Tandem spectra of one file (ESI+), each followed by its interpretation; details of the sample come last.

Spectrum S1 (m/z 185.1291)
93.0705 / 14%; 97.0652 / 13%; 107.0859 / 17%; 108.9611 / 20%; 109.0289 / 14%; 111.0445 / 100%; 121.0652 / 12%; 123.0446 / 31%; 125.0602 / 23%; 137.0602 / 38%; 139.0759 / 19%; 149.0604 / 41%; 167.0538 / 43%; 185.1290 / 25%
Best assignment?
Tentative composition C9H17N2O2+. tR 8.0 min.
Peak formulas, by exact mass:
185.1290: precursor
139.0759: C8H11O2+
125.0602: C7H9O2+
121.0652: C8H9O+
111.0445: C6H7O2+
107.0859: C8H11+
97.0652: C6H9O+
93.0705: C7H9+

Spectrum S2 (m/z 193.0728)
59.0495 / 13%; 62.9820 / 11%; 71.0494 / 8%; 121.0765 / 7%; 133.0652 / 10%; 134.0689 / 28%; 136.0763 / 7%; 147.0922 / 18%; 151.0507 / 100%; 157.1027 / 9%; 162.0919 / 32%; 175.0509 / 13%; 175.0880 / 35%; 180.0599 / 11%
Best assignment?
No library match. No formula scored well. Small ions: 136.0763 C8H10NO+, 121.0765 C7H9N2+, 71.0494 C4H7O+, 59.0495 C3H7O+. tR 8.0 min.

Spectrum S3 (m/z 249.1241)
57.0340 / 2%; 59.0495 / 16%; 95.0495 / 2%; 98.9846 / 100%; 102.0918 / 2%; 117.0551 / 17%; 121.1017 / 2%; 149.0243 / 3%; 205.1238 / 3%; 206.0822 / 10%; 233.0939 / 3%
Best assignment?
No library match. No formula scored well. Small ions: 117.0551 C5H9O3+, 59.0495 C3H7O+. tR 8.1 min.

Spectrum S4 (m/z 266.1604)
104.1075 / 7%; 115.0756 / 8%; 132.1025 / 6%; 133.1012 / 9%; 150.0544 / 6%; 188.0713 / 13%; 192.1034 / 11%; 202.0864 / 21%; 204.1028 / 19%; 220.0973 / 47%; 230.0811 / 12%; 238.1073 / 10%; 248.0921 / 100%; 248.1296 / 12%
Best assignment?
Tentative composition C11H24NO6+. The call may need more than this one scan. Much of the strong signal is not assigned to this ion. tR 8.0 min.

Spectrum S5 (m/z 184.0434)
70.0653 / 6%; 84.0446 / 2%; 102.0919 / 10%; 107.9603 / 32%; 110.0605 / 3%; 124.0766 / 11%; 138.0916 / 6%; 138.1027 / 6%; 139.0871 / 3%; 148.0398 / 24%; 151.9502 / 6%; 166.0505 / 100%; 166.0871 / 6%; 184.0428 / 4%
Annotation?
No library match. No formula scored well. Small ions: 70.0653 C4H8N+. tR 7.4 min.

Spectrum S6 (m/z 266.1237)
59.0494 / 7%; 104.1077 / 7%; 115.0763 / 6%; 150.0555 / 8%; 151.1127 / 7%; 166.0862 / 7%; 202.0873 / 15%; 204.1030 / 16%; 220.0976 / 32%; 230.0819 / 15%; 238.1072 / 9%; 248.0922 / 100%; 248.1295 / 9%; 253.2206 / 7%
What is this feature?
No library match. No formula scored well. Small ions: 104.1077 C5H14NO+, 59.0494 C3H7O+. tR 8.0 min.

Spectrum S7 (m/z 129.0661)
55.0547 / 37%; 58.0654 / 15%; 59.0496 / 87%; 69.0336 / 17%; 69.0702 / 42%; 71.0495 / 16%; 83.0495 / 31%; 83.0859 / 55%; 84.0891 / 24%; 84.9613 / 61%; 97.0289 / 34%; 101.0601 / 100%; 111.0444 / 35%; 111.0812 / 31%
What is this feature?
Composition C5H9N2O2+; not identified further. tR 8.1 min.

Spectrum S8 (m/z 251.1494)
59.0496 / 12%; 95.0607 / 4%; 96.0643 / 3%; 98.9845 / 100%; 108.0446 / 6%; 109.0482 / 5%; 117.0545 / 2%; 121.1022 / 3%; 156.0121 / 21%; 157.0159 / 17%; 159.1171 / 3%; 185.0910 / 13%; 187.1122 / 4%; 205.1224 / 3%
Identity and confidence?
Composition C11H23O6+; not identified further. A better scan would help confirm this. Much of the strong signal is not assigned to this ion. tR 8.2 min.

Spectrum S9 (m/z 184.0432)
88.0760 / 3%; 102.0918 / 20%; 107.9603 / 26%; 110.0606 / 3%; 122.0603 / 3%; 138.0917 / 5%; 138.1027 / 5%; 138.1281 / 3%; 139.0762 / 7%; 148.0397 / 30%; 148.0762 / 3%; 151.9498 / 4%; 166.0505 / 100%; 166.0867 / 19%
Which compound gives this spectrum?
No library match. No formula scored well. tR 7.9 min.

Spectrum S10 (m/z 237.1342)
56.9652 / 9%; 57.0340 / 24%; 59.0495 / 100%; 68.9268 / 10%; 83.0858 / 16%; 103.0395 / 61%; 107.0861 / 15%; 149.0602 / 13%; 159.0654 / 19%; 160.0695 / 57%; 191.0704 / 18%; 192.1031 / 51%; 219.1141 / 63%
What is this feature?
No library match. No formula scored well. Small ions: 103.0395 C4H7O3+, 83.0858 C6H11+, 59.0495 C3H7O+, 57.0340 C3H5O+. tR 7.4 min.

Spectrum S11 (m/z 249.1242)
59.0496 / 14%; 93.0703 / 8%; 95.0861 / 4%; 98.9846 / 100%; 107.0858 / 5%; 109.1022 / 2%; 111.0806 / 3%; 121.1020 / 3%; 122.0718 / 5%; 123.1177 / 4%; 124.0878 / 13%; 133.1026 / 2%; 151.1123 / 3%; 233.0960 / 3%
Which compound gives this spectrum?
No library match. No formula scored well. Small ions: 124.0878 C6H10N3+, 93.0703 C7H9+, 59.0496 C3H7O+. tR 7.6 min.

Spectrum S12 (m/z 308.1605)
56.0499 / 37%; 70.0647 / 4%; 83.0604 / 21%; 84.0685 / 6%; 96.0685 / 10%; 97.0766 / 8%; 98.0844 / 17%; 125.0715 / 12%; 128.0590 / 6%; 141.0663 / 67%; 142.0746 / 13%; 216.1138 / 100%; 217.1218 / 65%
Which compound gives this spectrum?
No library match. Candidate ion formulas, none certain: C15H22N3O4+, score 0.20. Small ions: 141.0663 C6H9N2O2+, 125.0715 C6H9N2O+, 97.0766 C5H9N2+, 83.0604 C4H7N2+, 56.0499 C3H6N+. tR 7.9 min.

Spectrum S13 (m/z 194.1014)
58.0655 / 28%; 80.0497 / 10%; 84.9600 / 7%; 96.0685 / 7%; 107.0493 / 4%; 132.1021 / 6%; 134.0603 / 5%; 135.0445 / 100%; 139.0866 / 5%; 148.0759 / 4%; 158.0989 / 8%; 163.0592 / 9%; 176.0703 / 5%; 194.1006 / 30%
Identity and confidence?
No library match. No formula scored well. Small ions: 132.1021 C6H14NO2+, 80.0497 C5H6N+, 58.0655 C3H8N+. tR 7.4 min.

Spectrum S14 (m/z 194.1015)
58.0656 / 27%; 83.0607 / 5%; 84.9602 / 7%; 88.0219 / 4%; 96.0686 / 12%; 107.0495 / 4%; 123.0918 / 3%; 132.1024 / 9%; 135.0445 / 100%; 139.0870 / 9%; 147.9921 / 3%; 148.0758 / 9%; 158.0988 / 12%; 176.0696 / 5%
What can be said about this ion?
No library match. No formula scored well. Small ions: 132.1024 C6H14NO2+, 83.0607 C4H7N2+, 58.0656 C3H8N+. tR 8.1 min.

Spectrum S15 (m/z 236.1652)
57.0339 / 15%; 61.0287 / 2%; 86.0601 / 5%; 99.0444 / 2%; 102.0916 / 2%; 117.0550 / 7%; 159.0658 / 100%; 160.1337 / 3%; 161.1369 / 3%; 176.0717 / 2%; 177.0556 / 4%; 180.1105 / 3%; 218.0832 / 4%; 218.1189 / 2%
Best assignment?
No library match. No formula scored well. Small ions: 57.0339 C3H5O+. tR 7.6 min.

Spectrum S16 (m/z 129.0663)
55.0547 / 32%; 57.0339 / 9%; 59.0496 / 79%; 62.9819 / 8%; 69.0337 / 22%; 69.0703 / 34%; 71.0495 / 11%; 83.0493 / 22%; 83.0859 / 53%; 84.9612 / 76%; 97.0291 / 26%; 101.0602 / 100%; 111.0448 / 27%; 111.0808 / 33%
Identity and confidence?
Composition C5H9N2O2+; not identified further. tR 7.7 min.

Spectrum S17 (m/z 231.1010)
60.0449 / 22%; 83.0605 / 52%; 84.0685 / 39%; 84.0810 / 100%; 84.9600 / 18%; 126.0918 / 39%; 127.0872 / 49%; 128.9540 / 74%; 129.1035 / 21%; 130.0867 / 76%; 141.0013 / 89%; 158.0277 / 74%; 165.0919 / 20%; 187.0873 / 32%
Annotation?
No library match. No formula scored well. Small ions: 165.0919 C10H13O2+, 127.0872 C6H11N2O+, 126.0918 C7H12NO+, 84.0810 C5H10N+, 83.0605 C4H7N2+, 60.0449 C2H6NO+. Often a marker: 84.0810 (lysine or pipecolate immonium); isomers are possible. tR 7.5 min.

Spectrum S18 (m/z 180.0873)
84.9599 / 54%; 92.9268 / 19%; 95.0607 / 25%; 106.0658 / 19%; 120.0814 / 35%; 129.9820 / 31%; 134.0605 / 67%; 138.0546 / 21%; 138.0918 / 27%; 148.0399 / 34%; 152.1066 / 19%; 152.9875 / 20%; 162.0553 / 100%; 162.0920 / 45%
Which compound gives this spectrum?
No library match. No formula scored well. Small ions: 95.0607 C5H7N2+. tR 8.1 min.

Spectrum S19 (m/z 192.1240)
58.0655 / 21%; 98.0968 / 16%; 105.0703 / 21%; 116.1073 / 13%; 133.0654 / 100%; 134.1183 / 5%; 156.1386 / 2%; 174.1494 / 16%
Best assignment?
Tentative composition C8H18NO4+. The call may need more than this one scan. tR 7.4 min.

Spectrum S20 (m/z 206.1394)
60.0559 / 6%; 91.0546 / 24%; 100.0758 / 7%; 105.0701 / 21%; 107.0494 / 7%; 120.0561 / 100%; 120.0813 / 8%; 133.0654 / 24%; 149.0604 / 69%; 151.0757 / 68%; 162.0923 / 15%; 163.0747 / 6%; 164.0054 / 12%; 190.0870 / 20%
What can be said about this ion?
Tentative composition C9H20NO4+. The call may need more than this one scan. Much of the strong signal is not assigned to this ion. tR 8.1 min.

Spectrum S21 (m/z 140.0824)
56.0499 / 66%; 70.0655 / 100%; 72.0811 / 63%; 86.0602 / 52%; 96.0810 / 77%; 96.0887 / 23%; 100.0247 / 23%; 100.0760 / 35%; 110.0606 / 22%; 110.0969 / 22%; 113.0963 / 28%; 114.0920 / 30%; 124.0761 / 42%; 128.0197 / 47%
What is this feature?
Composition C6H10N3O+; not identified further. tR 7.5 min.

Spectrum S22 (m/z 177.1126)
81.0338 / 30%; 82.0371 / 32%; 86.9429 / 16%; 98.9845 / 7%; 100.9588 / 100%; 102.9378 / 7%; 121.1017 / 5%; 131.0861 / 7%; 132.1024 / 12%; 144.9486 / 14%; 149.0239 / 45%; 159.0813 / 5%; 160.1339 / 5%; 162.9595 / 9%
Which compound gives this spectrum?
Composition C8H17O4+; not identified further. A better scan would help confirm this. tR 7.7 min.

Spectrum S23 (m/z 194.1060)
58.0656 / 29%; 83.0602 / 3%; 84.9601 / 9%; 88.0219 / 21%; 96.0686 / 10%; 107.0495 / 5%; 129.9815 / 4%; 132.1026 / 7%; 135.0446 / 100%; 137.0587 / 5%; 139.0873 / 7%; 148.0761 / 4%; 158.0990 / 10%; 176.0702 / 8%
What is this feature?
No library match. No formula scored well. Small ions: 139.0873 C7H11N2O+, 58.0656 C3H8N+. tR 7.9 min.

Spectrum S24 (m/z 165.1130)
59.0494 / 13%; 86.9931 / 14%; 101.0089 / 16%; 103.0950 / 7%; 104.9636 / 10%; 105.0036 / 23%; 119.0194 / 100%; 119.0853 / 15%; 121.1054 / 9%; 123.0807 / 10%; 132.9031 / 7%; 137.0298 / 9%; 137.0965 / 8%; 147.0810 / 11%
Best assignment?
Tentative composition C7H17O4+. The call may need more than this one scan. Much of the strong signal is not assigned to this ion. tR 7.7 min.

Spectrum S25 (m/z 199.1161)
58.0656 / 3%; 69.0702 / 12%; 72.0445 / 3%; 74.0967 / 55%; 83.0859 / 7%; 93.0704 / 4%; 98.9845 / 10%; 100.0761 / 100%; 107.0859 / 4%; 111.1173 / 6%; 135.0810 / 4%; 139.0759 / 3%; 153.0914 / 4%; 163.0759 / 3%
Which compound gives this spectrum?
Tentative composition C10H16NO3+. The selected precursor is its M+1 isotope peak. tR 7.6 min.

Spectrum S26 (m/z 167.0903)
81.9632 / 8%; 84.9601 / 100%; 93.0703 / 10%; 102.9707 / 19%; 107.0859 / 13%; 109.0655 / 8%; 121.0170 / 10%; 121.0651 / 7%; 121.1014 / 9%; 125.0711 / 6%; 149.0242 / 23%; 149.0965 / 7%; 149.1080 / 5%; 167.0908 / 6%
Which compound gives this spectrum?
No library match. No formula scored well. Small ions: 121.1014 C9H13+, 107.0859 C8H11+, 93.0703 C7H9+. tR 7.9 min.

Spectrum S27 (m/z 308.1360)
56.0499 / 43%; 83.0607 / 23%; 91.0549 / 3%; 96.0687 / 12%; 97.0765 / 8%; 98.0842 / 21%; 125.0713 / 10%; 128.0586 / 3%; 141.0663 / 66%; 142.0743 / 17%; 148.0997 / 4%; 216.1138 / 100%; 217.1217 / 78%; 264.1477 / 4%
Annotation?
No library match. Candidate ion formulas, none certain: C13H18N5O4+, score 0.89. The first would be C13H17N5O4 as [M+H]+. Under C13H18N5O4+: assigned ions: 216.1138 C12H14N3O+, 141.0663 C6H9N2O2+, 125.0713 C6H9N2O+, 97.0765 C5H9N2+, 83.0607 C4H7N2+, 56.0499 C3H6N+. tR 7.8 min.

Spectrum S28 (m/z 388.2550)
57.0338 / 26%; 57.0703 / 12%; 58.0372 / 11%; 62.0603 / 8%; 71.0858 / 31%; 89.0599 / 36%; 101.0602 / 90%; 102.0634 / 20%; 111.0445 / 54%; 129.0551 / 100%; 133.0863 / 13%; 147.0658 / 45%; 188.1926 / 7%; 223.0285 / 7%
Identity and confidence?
Likely magnesium adduct ion: MgC18H38NO6+. tR 8.2 min.

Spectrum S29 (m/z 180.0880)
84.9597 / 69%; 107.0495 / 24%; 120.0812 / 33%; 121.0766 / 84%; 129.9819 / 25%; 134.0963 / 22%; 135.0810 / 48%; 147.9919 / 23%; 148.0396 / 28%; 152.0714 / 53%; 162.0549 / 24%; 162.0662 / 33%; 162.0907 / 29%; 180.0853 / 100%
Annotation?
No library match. No formula scored well. Small ions: 135.0810 C9H11O+, 121.0766 C7H9N2+, 120.0812 C8H10N+, 107.0495 C7H7O+. Often a marker: 120.0812 (phenylalanine immonium); isomers are possible. tR 7.7 min.

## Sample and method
Mass spectrometer: Q Exactive
Preparation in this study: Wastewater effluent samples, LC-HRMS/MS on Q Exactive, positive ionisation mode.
Material: wastewater effluent
Method: positive mode LC-MS/MS Q Exactive
Study: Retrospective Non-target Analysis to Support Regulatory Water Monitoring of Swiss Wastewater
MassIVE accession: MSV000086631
